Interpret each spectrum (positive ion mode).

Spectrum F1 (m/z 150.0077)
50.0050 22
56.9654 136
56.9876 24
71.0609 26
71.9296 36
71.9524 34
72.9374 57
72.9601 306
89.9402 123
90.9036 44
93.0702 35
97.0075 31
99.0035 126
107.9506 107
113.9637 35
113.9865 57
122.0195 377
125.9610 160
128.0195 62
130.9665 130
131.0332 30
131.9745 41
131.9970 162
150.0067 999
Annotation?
Neutral losses: H2O to 131.9970, 2 H2O to 113.9865. tR 1.6 min.

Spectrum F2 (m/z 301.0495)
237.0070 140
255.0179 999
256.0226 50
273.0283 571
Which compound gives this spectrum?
Reads as metal adduct ion. (p = 0.51). tR 2.0 min.

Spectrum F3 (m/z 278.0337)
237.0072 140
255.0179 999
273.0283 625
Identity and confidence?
Reads as metal adduct ion. (p = 0.59). tR 2.1 min.

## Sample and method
MS platform: Q Exactive
Method: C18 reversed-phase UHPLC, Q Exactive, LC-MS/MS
Material: Sigma chemical standard mixture
Run type: standard
Study: ONR - Primary - Standards
Keywords: metabolomics, ONR, SEED, Standards
